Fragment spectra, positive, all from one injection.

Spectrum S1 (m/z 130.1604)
57.0706 ... 7 <C4H9+ loss of C4H11N>
74.0243 ... 12
74.0972 ... 12 <C4H12N+ loss of C4H8>
77.9995 ... 4
84.0815 ... 5
87.0048 ... 15
88.1129 ... 51 <C5H14N+ loss of C3H6>
113.9651 ... 4
130.1603 ... 100 <C8H20N+ (precursor)>
What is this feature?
Ion formula probably C8H20N+. A better scan would help confirm this. Confidence 0.67. Observed at 5.7 min.

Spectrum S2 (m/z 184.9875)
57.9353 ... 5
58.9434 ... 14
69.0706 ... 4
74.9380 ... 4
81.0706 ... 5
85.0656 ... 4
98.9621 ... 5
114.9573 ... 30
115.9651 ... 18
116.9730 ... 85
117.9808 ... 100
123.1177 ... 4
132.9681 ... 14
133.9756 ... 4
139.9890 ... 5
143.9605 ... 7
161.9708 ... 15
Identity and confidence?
Reads as inorganic or metal-containing ion. Confidence 0.80. Observed at 5.7 min.

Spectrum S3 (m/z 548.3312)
55.0549 ... 7 <C4H7+>
67.0551 ... 6 <C5H7+>
69.0705 ... 9 <C5H9+>
79.0550 ... 10 <C6H7+>
81.0706 ... 15 <C6H9+>
93.0709 ... 10 <C7H9+>
95.0865 ... 13 <C7H11+>
105.0710 ... 10 <C8H9+>
107.0865 ... 19 <C8H11+>
107.8442 ... 6
108.8898 ... 6
109.0660 ... 7 <C7H9O+>
109.1023 ... 19 <C8H13+>
119.0868 ... 14 <C9H11+>
121.1022 ... 14 <C9H13+>
123.0817 ... 9 <C8H11O+>
127.1127 ... 17 <C8H15O+>
133.1031 ... 8 <C7H17S+>
135.1181 ... 8 <C10H15+>
143.0867 ... 10 <C11H11+>
145.1030 ... 20
159.1185 ... 20
171.1190 ... 9 <C10H19S+>
173.1347 ... 8 <C10H21S+>
185.1341 ... 13
187.1501 ... 8
197.1347 ... 8
211.1507 ... 7 <C13H23S+>
233.1183 ... 6
379.3037 ... 35
397.3134 ... 100 <C24H45O2S+>
415.3235 ... 74 <C24H47O3S+>
433.3402 ... 10
468.3727 ... 71 <C27H50NO5+ loss of SO3>
Which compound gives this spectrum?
Ion formula C27H50NO8S+; adduct and structure open. Class: Steroids and steroid derivatives. A better scan would help confirm this. Confidence 0.93. Observed at 5.7 min.

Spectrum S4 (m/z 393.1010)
67.0550 ... 3 <C5H7+>
69.0341 ... 5 <C4H5O+>
107.0503 ... 10 <C7H7O+>
121.0299 ... 12 <C7H5O2+>
173.0612 ... 7 <C11H9O2+>
179.0357 ... 35 <C9H7O4+>
229.0512 ... 9 <C13H9O4+>
287.0578 ... 22 <C15H11O6+>
299.0580 ... 86 <C16H11O6+ loss of C6H6O>
299.0926 ... 8
393.0995 ... 100 <C22H17O7+ (precursor)>
What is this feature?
C22H17O7+; most likely C22H16O7 as [M+H]+. No structure assigned. Confidence 0.88. Observed at 5.7 min.

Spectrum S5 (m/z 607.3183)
106.0656 ... 7 <C7H8N+>
120.0823 ... 6 <C8H10N+>
124.0768 ... 13 <C7H10NO+>
136.1136 ... 10 <C9H14N+>
138.0933 ... 5
148.0771 ... 33 <C9H10NO+>
166.0878 ... 100 <C9H12NO2+>
180.1036 ... 61 <C10H14NO2+>
273.1619 ... 7
287.1420 ... 10
291.1731 ... 47
301.1570 ... 19
303.1737 ... 27
305.1532 ... 7
359.1626 ... 5
482.2363 ... 7 <C31H32NO4+>
502.2689 ... 4 <C30H36N3O4+>
589.3085 ... 5 <C33H41N4O6+ loss of H2O>
607.3163 ... 5 <C33H43N4O7+ (precursor)>
What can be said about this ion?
Ion formula probably C33H43N4O7+. A better scan would help confirm this. Confidence 0.57. Observed at 5.7 min.

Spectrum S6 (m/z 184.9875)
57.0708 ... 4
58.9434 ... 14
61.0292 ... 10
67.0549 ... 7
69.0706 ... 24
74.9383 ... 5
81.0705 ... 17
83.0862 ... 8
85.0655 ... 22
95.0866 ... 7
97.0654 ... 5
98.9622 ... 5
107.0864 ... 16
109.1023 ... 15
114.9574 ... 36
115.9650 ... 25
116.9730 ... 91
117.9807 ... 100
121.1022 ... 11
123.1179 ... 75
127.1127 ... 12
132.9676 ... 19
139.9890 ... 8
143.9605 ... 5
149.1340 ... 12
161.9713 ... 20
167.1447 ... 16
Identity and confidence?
Reads as inorganic or metal-containing ion. A better scan would help confirm this. Confidence 0.78. Observed at 5.7 min.

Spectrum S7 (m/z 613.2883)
55.0550 ... 5 <C4H7+>
81.0705 ... 8 <C6H9+>
93.0706 ... 6 <C7H9+>
95.0863 ... 10 <C7H11+>
105.0708 ... 8 <C8H9+>
107.0865 ... 9 <C8H11+>
109.1021 ... 5 <C8H13+>
119.0870 ... 8
121.1024 ... 4 <C9H13+>
126.0231 ... 61 <C2H8NO3S+>
131.0868 ... 5 <C10H11+>
133.1022 ... 7 <C10H13+>
143.0867 ... 6 <C11H11+>
145.1020 ... 10 <C11H13+>
147.1181 ... 6 <C11H15+>
157.1023 ... 12 <C12H13+>
159.1180 ... 10 <C12H15+>
161.1337 ... 5 <C12H17+>
171.1185 ... 9
183.1185 ... 6
185.1341 ... 11
199.1500 ... 11
208.0658 ... 14 <C7H14NO4S+>
209.1345 ... 19
211.1503 ... 7
213.1657 ... 10
225.1653 ... 4
227.1452 ... 18
227.1811 ... 6
241.1967 ... 4
319.2445 ... 17
337.2553 ... 35
462.2707 ... 100
480.2814 ... 53
498.2926 ... 40 <C23H48NO6S2+>
516.3031 ... 16
Which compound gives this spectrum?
Tentatively 3-Sulfocholyltaurine, CC(CCC(=O)NCCS(=O)(=O)O)C1CCC2C3C(O)CC4CC(OS(=O)(=O)O)CCC4(C)C3CC(O)C12C or a related isomer (C26H45NO10S2, [M+NH4]+). Class: Steroids and steroid derivatives. Confidence 0.52. Observed at 5.7 min.
Ranked candidates for C26H45NO10S2 [M+NH4]+: 3-Sulfocholyltaurine, CC(CCC(=O)NCCS(=O)(=O)O)C1CCC2C3C(O)CC4CC(OS(=O)(=O)O)CCC4(C)C3CC(O)C12C, p=26% | CC(CCC(=O)NCCS(=O)(=O)O)C1CCC2C3C(OS(=O)(=O)O)CC4CC(O)CCC4(C)C3CC(O)C12C, p=16% | not listed, p=58%

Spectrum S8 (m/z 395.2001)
107.0500 ... 7 <C7H7O+>
120.0817 ... 13 <C8H10N+>
121.0898 ... 7
124.0769 ... 23 <C7H10NO+>
198.0927 ... 15 <C13H12NO+>
210.0934 ... 4 <C14H12NO+>
212.1090 ... 28 <C14H14NO+>
226.1247 ... 40 <C15H16NO+>
254.1196 ... 7 <C16H16NO2+>
270.1133 ... 7 <C16H16NO3+>
271.1226 ... 100
272.1300 ... 57 <C16H18NO3+>
395.1997 ... 79 <C23H27N2O4+ (precursor)>
Identity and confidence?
Ion formula probably C23H27N2O4+. A better scan would help confirm this. Confidence 0.78. Observed at 5.8 min.

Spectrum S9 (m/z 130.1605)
57.0706 ... 6 <C4H9+ loss of C4H11N>
74.0242 ... 7
74.0971 ... 12 <C4H12N+ loss of C4H8>
77.9992 ... 4
84.0815 ... 4
86.0971 ... 2 <C5H12N+ loss of C3H8>
87.0048 ... 19
88.1129 ... 47 <C5H14N+ loss of C3H6>
113.9646 ... 4
130.1603 ... 100 <C8H20N+ (precursor)>
What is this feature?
Ion formula probably C8H20N+. A better scan would help confirm this. Confidence 0.81. Observed at 5.8 min.

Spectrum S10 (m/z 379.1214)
107.0501 ... 19 <C7H7O+>
141.0194 ... 4 <C6H5O4+>
147.0454 ... 8 <C9H7O2+>
153.0195 ... 13 <C7H5O4+>
165.0198 ... 100 <C8H5O4+>
183.0307 ... 30 <C8H7O5+>
273.0778 ... 18 <C15H13O5+>
285.0783 ... 38 <C16H13O5+ loss of C6H6O>
379.1205 ... 29 <C22H19O6+ (precursor)>
Annotation?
C22H19O6+; most likely C22H18O6 as [M+H]+. No structure assigned. A better scan would help confirm this. Confidence 0.80. Observed at 5.8 min.
Ranked candidates for C22H18O6 [M+H]+: Phelligrin A, O=C1CC(c2ccc(O)cc2)Oc2cc(O)c(Cc3ccccc3O)c(O)c21, p=11% | O=C1CC(c2ccc(O)cc2)Oc2c(Cc3ccc(O)cc3)c(O)cc(O)c21, p=3% | O=C1CC(c2ccc(O)cc2)Oc2c(Cc3ccccc3O)c(O)cc(O)c21 (in silico), p=3% | not listed, p=83%

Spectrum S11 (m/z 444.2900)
55.0549 ... 8 <C4H7+>
83.0862 ... 10 <C6H11+>
107.0500 ... 49 <C7H7O+>
108.0817 ... 55 <C7H10N+>
123.0816 ... 6 <C8H11O+>
126.0922 ... 7 <C7H12NO+>
133.1029 ... 5 <C10H13+>
150.0929 ... 26 <C9H12NO+>
165.0922 ... 5 <C10H13O2+>
166.0881 ... 7 <C9H12NO2+>
168.1035 ... 100 <C9H14NO2+>
180.1033 ... 14 <C10H14NO2+>
214.1244 ... 22 <C14H16NO+>
274.1465 ... 53
275.1779 ... 15
293.1881 ... 31
399.2313 ... 94 <C19H36NaO7+ loss of C2H7N>
What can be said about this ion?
Ion formula probably C21H43NNaO7+. This ion alone may not settle the call. Confidence 0.55. Observed at 5.8 min.

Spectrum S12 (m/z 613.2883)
55.0550 ... 4 <C4H7+>
81.0706 ... 8 <C6H9+>
93.0707 ... 8 <C7H9+>
95.0864 ... 9 <C7H11+>
105.0708 ... 8 <C8H9+>
107.0865 ... 10 <C8H11+>
109.1021 ... 5 <C8H13+>
119.0870 ... 9
126.0231 ... 63 <C2H8NO3S+>
131.0865 ... 5 <C10H11+>
133.1026 ... 9 <C10H13+>
143.0871 ... 5
145.1027 ... 8
147.1183 ... 6
157.1028 ... 9
159.1185 ... 10
171.1187 ... 6
173.1341 ... 5
183.1188 ... 7
185.1343 ... 8
199.1501 ... 13
208.0657 ... 14 <C7H14NO4S+>
209.1346 ... 20
211.1502 ... 8
213.1654 ... 10
225.1659 ... 5
227.1450 ... 20
227.1805 ... 10
229.1598 ... 4
241.1973 ... 6
319.2450 ... 19
337.2554 ... 34
462.2712 ... 100
480.2819 ... 53
498.2929 ... 44 <C23H48NO6S2+>
516.3027 ... 19 <C26H46NO7S+ loss of H3NO3S>
What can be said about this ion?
Tentatively 3-Sulfocholyltaurine, CC(CCC(=O)NCCS(=O)(=O)O)C1CCC2C3C(O)CC4CC(OS(=O)(=O)O)CCC4(C)C3CC(O)C12C or a related isomer (C26H45NO10S2, [M+NH4]+). Class: Steroids and steroid derivatives. Confidence 0.52. Observed at 5.8 min.
Ranked candidates for C26H45NO10S2 [M+NH4]+: 3-Sulfocholyltaurine, CC(CCC(=O)NCCS(=O)(=O)O)C1CCC2C3C(O)CC4CC(OS(=O)(=O)O)CCC4(C)C3CC(O)C12C, p=26% | CC(CCC(=O)NCCS(=O)(=O)O)C1CCC2C3C(OS(=O)(=O)O)CC4CC(O)CCC4(C)C3CC(O)C12C, p=16% | not listed, p=58%

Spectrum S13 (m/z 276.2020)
55.0549 ... 20 <C4H7+>
57.0707 ... 10 <C4H9+>
61.0114 ... 34 <C2H5S+>
63.8854 ... 4
67.0549 ... 9 <C5H7+>
69.0706 ... 18 <C5H9+>
71.0862 ... 10 <C5H11+>
79.0548 ... 10 <C6H7+>
81.0705 ... 23 <C6H9+>
83.0862 ... 24 <C6H11+>
93.0707 ... 9 <C7H9+>
95.0863 ... 11 <C7H11+>
97.0656 ... 12 <C6H9O+>
97.1018 ... 19 <C7H13+>
107.0864 ... 17 <C8H11+>
109.1018 ... 5 <C8H13+>
111.0812 ... 8 <C7H11O+>
115.0766 ... 4 <C6H11O2+>
121.1023 ... 12 <C9H13+>
123.1183 ... 5 <C9H15+>
125.0968 ... 6 <C8H13O+>
163.1496 ... 37 <C12H19+>
181.1600 ... 35 <C12H21O+ loss of C2H9NOS>
199.1720 ... 11
259.1750 ... 100 <C14H27O2S+ loss of NH3>
259.9166 ... 4
276.2028 ... 5
Best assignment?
Ion formula probably C14H30NO2S+. A better scan would help confirm this. Confidence 0.67. Observed at 5.8 min.
Ranked candidates for C14H26O2S [M+NH4]+: CCCCCCCCCC1CC(=O)OCCS1 (in silico), p=10% | not listed, p=90%

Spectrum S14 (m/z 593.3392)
83.0862 ... 4 <C6H11+>
136.0768 ... 13 <C8H10NO+>
164.0717 ... 10 <C9H10NO2+>
180.1035 ... 23 <C10H14NO2+>
211.1245 ... 13 <C14H15N2+>
212.1326 ... 7
225.1412 ... 8 <C15H17N2+>
270.1394 ... 6
271.1469 ... 12
283.1479 ... 5 <C22H19+>
285.1624 ... 34
301.1579 ... 12
343.1683 ... 51
344.1755 ... 100 <C22H22N3O+>
345.1758 ... 5
468.2516 ... 14
469.2611 ... 7 <C28H37O6+>
593.3381 ... 92 <C33H45N4O6+ (precursor)>
Which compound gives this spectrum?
C33H45N4O6+; most likely C33H44N4O6 as [M+H]+. No structure assigned. Class: Tetrapyrroles and derivatives. Confidence 0.74. Observed at 5.8 min.
Ranked candidates for C33H44N4O6 [M+H]+: CCC1=C(C)C(CC2=NC(=Cc3[nH]c(CC4NC(=O)C(C)C4CC)c(C)c3CCC(=O)O)C(CCC(=O)O)=C2C)NC1=O (in silico), p=17% | not listed, p=83%

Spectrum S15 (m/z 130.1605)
57.0705 ... 9 <C4H9+ loss of C4H11N>
74.0243 ... 8
74.0971 ... 11 <C4H12N+ loss of C4H8>
84.0451 ... 3
84.0814 ... 3
85.0657 ... 3
86.0969 ... 3 <C5H12N+ loss of C3H8>
87.0048 ... 16
88.1129 ... 57 <C5H14N+ loss of C3H6>
113.9650 ... 3
130.1603 ... 100 <C8H20N+ (precursor)>
Identity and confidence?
Ion formula probably C8H20N+. A better scan would help confirm this. Confidence 0.69. Observed at 5.8 min.

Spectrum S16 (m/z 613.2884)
55.0550 ... 6 <C4H7+>
81.0707 ... 9 <C6H9+>
93.0707 ... 8 <C7H9+>
95.0862 ... 10 <C7H11+>
105.0709 ... 12 <C8H9+>
107.0867 ... 11 <C8H11+>
119.0864 ... 9 <C9H11+>
121.1024 ... 4 <C9H13+>
126.0231 ... 74 <C2H8NO3S+>
131.0865 ... 7 <C10H11+>
133.1027 ... 8
135.1180 ... 5 <C10H15+>
143.0869 ... 7 <C11H11+>
145.1027 ... 12
147.1183 ... 5
157.1027 ... 10
159.1181 ... 13 <C12H15+>
171.1181 ... 9 <C13H15+>
183.1185 ... 9
185.1346 ... 10
197.1340 ... 5
199.1499 ... 14
208.0658 ... 13
209.1343 ... 24
211.1505 ... 5
213.1653 ... 12
225.1656 ... 5
227.1453 ... 15
227.1809 ... 10
241.1971 ... 5
319.2447 ... 20
337.2550 ... 36
462.2711 ... 100
480.2816 ... 61
498.2917 ... 43 <C23H48NO6S2+>
516.3032 ... 21
Annotation?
Tentatively 3-Sulfocholyltaurine, CC(CCC(=O)NCCS(=O)(=O)O)C1CCC2C3C(O)CC4CC(OS(=O)(=O)O)CCC4(C)C3CC(O)C12C or a related isomer (C26H45NO10S2, [M+NH4]+). Class: Steroids and steroid derivatives. Confidence 0.52. Observed at 5.9 min.
Ranked candidates for C26H45NO10S2 [M+NH4]+: 3-Sulfocholyltaurine, CC(CCC(=O)NCCS(=O)(=O)O)C1CCC2C3C(O)CC4CC(OS(=O)(=O)O)CCC4(C)C3CC(O)C12C, p=26% | CC(CCC(=O)NCCS(=O)(=O)O)C1CCC2C3C(OS(=O)(=O)O)CC4CC(O)CCC4(C)C3CC(O)C12C, p=16% | not listed, p=58%

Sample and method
Sample origin: Mus musculus
Mass spectrometer: Q Exactive
Study: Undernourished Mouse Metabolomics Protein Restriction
